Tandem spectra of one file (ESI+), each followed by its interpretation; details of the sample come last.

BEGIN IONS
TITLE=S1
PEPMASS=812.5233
671.5046 100
184.0745 55 C5H15NO4P+
672.5064 51 C44H66NO4+
387.2916 31 C25H39O3+
673.5120 13
131.0876 8
669.4913 8
356.2956 7
201.1630 5
388.2927 5
119.0876 5
145.1048 4
END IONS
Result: The ion is C47H75NO8P+. Likely class: Glycerophospholipids. Estimated probability 0.99. RT = 598 s

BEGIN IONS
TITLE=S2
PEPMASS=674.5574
494.4943 100 C32H64NO2+
495.4985 35
228.2331 34 C14H30NO+
512.5057 28 C32H66NO3+
184.0742 21 C9H12O4+•
284.2953 15 C18H38NO+
575.5014 14
210.2238 13 C14H28N+
246.2433 12 C14H32NO2+
513.5093 9
576.5072 6
476.4819 6
533.4546 5
229.2390 5
END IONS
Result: Tentatively the lipid HexCer 32:0;O2 (C38H75NO8, [M+H]+). Estimated probability 0.57. RT = 604 s

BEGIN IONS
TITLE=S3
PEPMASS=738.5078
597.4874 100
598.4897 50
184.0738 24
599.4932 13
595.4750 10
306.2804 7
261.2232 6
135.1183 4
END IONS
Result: The ion is C41H73NO8P+. RT = 613 s

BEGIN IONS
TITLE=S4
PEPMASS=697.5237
638.4525 100 C33H60N5O7+
514.4601 100 C29H60N3O4+
697.5257 55 C36H69N6O7+ (precursor)
555.4764 47
515.4621 43
639.4561 42
599.5035 37
601.5190 32
556.4809 27 C30H62N5O4+
146.9835 25
600.5079 20 C32H66N5O5+
559.4736 16
597.4879 14
575.4982 13
598.4866 12 C33H64N3O6+
516.4605 11
263.2346 11 C13H31N2O3+
602.5199 11
END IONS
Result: Best ion formula, uncertain: C36H69N6O7+. The call may need more than this one scan. Estimated probability 0.61. RT = 614 s.
Ranked candidates for C36H68N6O7 [M+H]+: NCCCCCCNC(=O)CCCCC(=O)NCCCCCCNC(=O)CCCCC(=O)NCCCCCCNC(=O)CCCCC(=O)O, p=0.24; something else, p=0.76

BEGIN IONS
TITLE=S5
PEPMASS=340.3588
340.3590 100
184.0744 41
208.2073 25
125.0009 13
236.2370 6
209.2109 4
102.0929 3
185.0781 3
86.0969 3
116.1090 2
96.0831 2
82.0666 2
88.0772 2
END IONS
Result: Fragments with one fitting formula: 102.0929 C5H12NO+, 86.0969 C5H12N+. No formula scored well. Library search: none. RT = 616 s

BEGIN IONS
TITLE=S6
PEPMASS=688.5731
508.5108 100 C33H66NO2+
509.5140 35
526.5203 34 C33H68NO3+
228.2339 23 C14H30NO+
242.2487 14 C15H32NO+
490.4995 9 C33H64NO+
527.5233 9
210.2225 7 C14H28N+
510.5162 7
284.2967 7 C18H38NO+
184.0755 6
260.2571 6
298.3130 5 C19H40NO+
246.2438 5 C14H32NO2+
224.2387 5 C15H30N+
END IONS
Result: Tentatively the lipid HexCer 33:0;O2 (C39H77NO8, [M+H]+). Estimated probability 0.62. RT = 621 s

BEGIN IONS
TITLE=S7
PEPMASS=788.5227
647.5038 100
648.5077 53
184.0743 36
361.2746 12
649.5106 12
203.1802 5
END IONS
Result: The ion is C45H75NO8P+. RT = 622 s

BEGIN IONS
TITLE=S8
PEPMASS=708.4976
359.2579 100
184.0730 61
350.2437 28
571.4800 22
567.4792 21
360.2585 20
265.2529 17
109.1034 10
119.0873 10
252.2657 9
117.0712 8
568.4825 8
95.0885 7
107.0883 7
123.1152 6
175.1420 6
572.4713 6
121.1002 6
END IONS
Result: Best ion formula, uncertain: C40H71NO7P+. A better scan would help confirm this. RT = 626 s

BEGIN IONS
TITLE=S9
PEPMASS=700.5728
208.2073 100 C14H26N+
236.2387 68 C16H30N+
520.5103 25 C34H66NO2+
226.2169 14
209.2098 14
196.2076 12 C13H26N+
237.2414 11
254.2486 11 C16H32NO+
682.5609 11
521.5135 11
502.4989 9
224.2379 8 C15H30N+
514.4606 6
683.5635 5
222.2224 5 C15H28N+
638.4545 5
490.5009 4 C33H64NO+
504.5152 4 C34H66NO+
END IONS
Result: Probably HexCer 34:1;O2, C40H77NO8, as [M+H]+. Estimated probability 0.86. RT = 627 s

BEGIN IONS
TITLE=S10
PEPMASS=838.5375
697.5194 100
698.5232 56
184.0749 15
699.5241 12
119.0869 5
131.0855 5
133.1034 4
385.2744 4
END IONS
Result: The ion is C49H77NO8P+. RT = 628 s

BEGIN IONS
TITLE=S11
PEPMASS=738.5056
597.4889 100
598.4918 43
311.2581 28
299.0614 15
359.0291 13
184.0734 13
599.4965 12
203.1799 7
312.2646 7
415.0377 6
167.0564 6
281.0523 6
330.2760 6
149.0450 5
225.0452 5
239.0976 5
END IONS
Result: The ion is C41H73NO8P+. RT = 629 s

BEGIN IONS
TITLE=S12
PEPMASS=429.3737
165.0923 100 C10H13O2+
177.0924 29 C11H13O2+
205.1238 27 C13H17O2+
429.3727 25 C29H49O2+ (precursor)
191.1071 22 C12H15O2+
149.0975 19 C10H13O+
219.1389 18 C14H19O2+
163.1127 17 C11H15O+
166.0948 14
175.1119 10
179.1081 8 C11H15O2+
135.0812 7 C9H11O+
150.0988 6
233.1561 6 C15H21O2+
137.0966 5 C9H13O+
187.1111 5
159.1173 5 C12H15+
289.2174 5 C19H29O2+
END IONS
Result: Likely formula C29H48O2 ([M+H]+, ion C29H49O2+). Likely class: Prenol lipids. Estimated probability 0.72. RT = 630 s.
Ranked candidates for C29H48O2 [M+H]+: C=C(C)CCCC(C)CCCC(C)CCCC1(C)CCc2c(C)c(O)c(C)c(C)c2O1, p=0.30; C=C(C)C(CCC(C)CCCC(C)C)CCC1(C)CCc2c(C)c(O)c(C)c(C)c2O1, p=0.03; something else, p=0.67

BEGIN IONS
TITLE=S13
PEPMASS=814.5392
673.5194 100
674.5209 56
184.0742 50 C5H15NO4P+
387.2888 16
671.4984 14
675.5313 14
389.3058 10 C25H41O3+
672.5092 10
670.4795 6
119.0870 5 C9H11+
147.1183 5 C11H15+
203.1805 4 C15H23+
356.3002 4
388.2911 4
END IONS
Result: The ion is C47H77NO8P+. Likely class: Glycerophospholipids. Estimated probability 0.99. RT = 631 s

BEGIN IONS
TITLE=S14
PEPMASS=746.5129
385.2751 100
184.0744 60 C5H15NO4P+
386.2783 30
603.5361 27 C39H71O4+
362.2484 21 C18H37NO4P+
609.4951 13 C40H65O4+
605.4941 11
604.5382 11
575.5036 9
95.0873 7
605.5505 6
135.1160 6
107.0867 6 C8H11+
387.2811 6
121.1021 5 C9H13+
147.1183 5 C11H15+
359.2611 5 C23H35O3+
109.1035 5
END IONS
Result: Best ion formula, uncertain: C43H73NO7P+. Likely class: Glycerophospholipids. Estimated probability 0.87. RT = 632 s

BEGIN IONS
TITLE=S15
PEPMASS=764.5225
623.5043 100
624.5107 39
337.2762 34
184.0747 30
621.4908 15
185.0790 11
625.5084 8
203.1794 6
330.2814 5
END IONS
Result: The ion is C43H75NO8P+. RT = 640 s

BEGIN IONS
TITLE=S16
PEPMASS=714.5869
236.2388 100 C16H30N+
222.2229 53 C15H28N+
250.2542 42 C17H32N+
534.5250 40
696.5790 20 C41H78NO7+
237.2416 19
208.2065 16 C14H26N+
516.5144 16
535.5275 16
254.2484 13 C16H32NO+
224.2384 10 C15H30N+
697.5797 9
238.2513 8
517.5164 8
240.2336 8 C15H30NO+
223.2250 7
268.2645 6 C17H34NO+
251.2574 6
END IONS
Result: Tentatively the lipid HexCer 35:1;O2 (C41H79NO8, [M+H]+). Estimated probability 0.52. RT = 642 s

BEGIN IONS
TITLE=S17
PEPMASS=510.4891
208.2072 100 C14H26N+
226.2179 18 C14H28NO+
209.2103 17
236.2383 13 C16H30N+
196.2071 11 C13H26N+
END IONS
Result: Probably Cer 32:1;O2, C32H63NO3, as [M+H]+. Estimated probability 0.75. RT = 645 s

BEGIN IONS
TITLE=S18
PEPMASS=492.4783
208.2070 100 C14H26N+
209.2103 18
226.2181 16 C14H28NO+
196.2074 10 C13H26N+
236.2389 10 C16H30N+
END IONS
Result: Probably Cer 32:1;O2, C32H63NO3, as [M+H-H2O]+. Estimated probability 0.75. RT = 645 s

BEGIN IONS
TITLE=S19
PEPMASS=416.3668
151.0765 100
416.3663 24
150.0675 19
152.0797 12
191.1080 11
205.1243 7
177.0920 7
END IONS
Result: Ranked ion formulas (unconfirmed): C24H51NO2P+, score 0.13. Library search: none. RT = 648 s

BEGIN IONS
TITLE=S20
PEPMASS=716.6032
536.5423 100 C35H70NO2+
537.5445 37
554.5493 36 C39H70O+•
256.2626 16
497.2854 11
573.4904 10
555.5566 10 C39H71O+
574.4933 9
242.2497 8 C15H32NO+
257.2686 7
577.5247 7
238.2546 7 C16H32N+
547.3986 7
298.3143 6 C19H40NO+
184.0758 6
274.2758 6 C16H36NO2+
518.5211 6
572.4825 5
END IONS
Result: Tentatively the lipid HexCer 35:0;O2 (C41H81NO8, [M+H]+). Estimated probability 0.62. RT = 652 s

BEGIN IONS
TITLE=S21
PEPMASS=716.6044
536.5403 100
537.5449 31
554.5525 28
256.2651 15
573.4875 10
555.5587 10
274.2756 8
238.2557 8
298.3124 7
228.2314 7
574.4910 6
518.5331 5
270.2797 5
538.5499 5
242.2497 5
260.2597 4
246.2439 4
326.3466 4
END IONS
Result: The ion is C41H82NO8+. RT = 656 s

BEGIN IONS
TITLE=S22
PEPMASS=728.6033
236.2383 100 C16H30N+
548.5436 23 C36H70NO2+
237.2420 16
184.0742 16 C9H12O4+•
224.2404 15
710.5983 14 C42H80NO7+
254.2517 13
549.5441 12 C40H69+
530.5334 12 C36H68NO+
250.2536 9 C17H32N+
685.4283 7
238.2513 6
559.4323 5
208.2070 5 C14H26N+
222.2228 5 C15H28N+
686.4399 4
END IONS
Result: Probably HexCer 36:1;O2, C42H81NO8, as [M+H]+. Estimated probability 0.77. RT = 657 s

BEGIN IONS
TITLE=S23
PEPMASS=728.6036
208.2069 100 C14H26N+
236.2384 45 C16H30N+
548.5421 28 C36H70NO2+
226.2187 21 C14H28NO+
710.5953 19 C42H80NO7+
549.5426 12
196.2076 11 C13H26N+
237.2423 10
530.5253 8
531.5351 8
711.5950 8
209.2079 7
254.2549 6
550.5486 5
532.5448 4
END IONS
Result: Probably HexCer 36:1;O2, C42H81NO8, as [M+H]+. Estimated probability 0.75. RT = 661 s

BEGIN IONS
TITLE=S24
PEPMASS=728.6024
208.2072 100 C14H26N+
236.2373 24
548.5441 21 C36H70NO2+
209.2099 18
549.5422 12 C40H69+
226.2191 12 C14H28NO+
710.5887 11
196.2054 10
530.5275 10
711.5961 5
END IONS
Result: Tentatively the lipid HexCer 36:1;O2 (C42H81NO8, [M+H]+). A better scan would help confirm this. Estimated probability 0.52. RT = 661 s

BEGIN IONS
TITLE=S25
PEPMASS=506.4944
222.2230 100 C15H28N+
208.2078 23 C14H26N+
223.2271 17
250.2545 17 C17H32N+
240.2338 16 C15H30NO+
236.2393 14 C16H30N+
210.2227 10 C14H28N+
END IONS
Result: Tentatively the lipid Cer 33:1;O2 (C33H65NO3, [M+H-H2O]+). Estimated probability 0.68. RT = 663 s

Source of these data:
Source given for the study: food metagenome
MS platform: maXis
Extract: ethanol
Material: food and beverage
Method: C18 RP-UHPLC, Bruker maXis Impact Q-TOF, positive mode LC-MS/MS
Title: Global Foodomics dataset 3500
Tags: food
